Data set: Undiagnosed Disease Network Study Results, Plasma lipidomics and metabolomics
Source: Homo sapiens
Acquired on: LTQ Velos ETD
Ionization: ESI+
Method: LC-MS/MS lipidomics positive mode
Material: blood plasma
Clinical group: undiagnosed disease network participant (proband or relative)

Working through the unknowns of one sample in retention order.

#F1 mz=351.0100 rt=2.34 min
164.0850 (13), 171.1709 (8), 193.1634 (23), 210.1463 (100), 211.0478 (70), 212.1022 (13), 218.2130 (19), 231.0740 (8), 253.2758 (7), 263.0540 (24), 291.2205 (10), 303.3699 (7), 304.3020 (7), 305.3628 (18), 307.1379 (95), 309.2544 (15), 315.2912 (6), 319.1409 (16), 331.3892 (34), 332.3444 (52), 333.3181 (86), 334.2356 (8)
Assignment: Likely iron adduct ion: FeC12H16O7Na+. This scan alone may not settle the call.

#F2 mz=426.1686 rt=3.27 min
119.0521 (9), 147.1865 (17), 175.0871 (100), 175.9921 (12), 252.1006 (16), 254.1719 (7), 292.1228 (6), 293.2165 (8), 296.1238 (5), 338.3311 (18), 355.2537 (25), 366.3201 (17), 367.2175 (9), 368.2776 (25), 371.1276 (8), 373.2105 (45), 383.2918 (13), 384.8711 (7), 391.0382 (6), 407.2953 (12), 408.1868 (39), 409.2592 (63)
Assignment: Main product ions: 371.1276 C19H20ClN4O2+, 175.0871 C10H11N2O+. [M+H]+ of C22H24ClN5O2; best candidate, uncertain: Domperidone, Oc1nc2ccccc2n1CCCN1CCC(n2c(O)nc3cc(Cl)ccc32)CC1.

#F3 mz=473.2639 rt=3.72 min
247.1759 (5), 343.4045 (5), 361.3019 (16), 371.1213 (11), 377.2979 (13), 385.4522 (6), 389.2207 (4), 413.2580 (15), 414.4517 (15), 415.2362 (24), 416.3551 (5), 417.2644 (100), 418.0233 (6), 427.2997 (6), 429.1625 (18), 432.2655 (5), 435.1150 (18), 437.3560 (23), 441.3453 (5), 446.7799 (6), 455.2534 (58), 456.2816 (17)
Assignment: Formula candidates: C26H37N2O6+ (score 0.56, explains 34%). The first would be C26H36N2O6 as [M+H]+. Mass differences fit H2O to 455.2534.

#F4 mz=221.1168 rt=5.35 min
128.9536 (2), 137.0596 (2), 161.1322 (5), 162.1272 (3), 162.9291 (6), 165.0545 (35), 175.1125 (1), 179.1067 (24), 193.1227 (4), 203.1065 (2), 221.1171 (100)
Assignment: C13H17O3+; most likely C13H16O3 as [M+H]+. No structure assigned.

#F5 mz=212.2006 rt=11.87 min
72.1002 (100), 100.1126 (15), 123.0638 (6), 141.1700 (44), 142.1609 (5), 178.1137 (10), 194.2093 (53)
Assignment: C13H26NO+; most likely C13H25NO as [M+H]+. No structure assigned. Some main peaks are unassigned, so the spectrum may be mixed.

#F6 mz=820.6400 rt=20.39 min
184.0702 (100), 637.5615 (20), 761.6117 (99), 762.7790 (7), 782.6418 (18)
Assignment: Ion formula probably C45H91NO9P+.

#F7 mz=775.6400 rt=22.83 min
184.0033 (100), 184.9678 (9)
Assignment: Ion formula probably C44H89NO7P+. What was isolated is the M+1 isotope of that ion.

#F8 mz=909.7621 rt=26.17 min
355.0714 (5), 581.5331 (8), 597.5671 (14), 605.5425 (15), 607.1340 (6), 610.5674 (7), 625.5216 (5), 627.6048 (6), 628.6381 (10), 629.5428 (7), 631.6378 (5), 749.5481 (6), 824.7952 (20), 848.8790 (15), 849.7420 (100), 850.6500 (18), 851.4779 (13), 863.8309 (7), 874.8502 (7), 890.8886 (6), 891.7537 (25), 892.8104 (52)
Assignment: Ion formula probably C57H101N2O6+. This ion alone may not settle the call.

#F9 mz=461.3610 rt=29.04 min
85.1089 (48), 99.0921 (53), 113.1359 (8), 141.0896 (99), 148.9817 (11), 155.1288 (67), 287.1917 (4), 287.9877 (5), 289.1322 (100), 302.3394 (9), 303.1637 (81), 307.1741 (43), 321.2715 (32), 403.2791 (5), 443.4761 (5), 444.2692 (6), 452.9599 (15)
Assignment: Ion formula probably C29H49O4+. This ion alone may not settle the call. Some main peaks are unassigned, so the spectrum may be mixed.

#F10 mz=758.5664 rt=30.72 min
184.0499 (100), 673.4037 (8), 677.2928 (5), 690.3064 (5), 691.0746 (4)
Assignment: Ion formula probably C42H81NO8P+. Class: Glycerophospholipids.
